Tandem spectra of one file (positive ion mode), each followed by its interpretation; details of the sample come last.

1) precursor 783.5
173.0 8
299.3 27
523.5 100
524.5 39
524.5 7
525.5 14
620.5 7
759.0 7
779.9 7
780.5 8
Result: Best ion formula, uncertain: C39H76O13P+. Eluted at 591 s.

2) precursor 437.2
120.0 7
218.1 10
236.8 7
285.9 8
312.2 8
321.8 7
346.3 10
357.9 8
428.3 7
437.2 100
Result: Best ion formula, uncertain: C24H30NaO6+. Another ion of the same compound would help confirm this. Eluted at 307 s.

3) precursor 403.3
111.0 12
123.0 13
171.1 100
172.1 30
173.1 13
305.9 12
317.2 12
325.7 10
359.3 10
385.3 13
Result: Best ion formula, uncertain: C22H43O6+. A better scan would help confirm this. Eluted at 440 s.

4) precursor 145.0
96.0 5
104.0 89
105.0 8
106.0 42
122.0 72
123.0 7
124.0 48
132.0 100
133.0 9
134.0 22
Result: Reads as inorganic or metal-containing ion. (p = 0.80). Eluted at 536 s.

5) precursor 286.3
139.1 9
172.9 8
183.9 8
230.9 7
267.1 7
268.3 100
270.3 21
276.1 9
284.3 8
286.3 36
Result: Best ion formula, uncertain: C17H36NO2+. A better scan would help confirm this. Eluted at 295 s.

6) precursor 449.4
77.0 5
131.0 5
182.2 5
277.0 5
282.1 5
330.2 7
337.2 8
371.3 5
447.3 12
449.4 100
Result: Ion formula C26H50NaO4+; adduct and structure open. Another ion of the same compound would help confirm this. Eluted at 553 s.

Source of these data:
Organism: Cutibacterium acnes
Instrument: maXis
Sample metadata: medium: BHI
Project: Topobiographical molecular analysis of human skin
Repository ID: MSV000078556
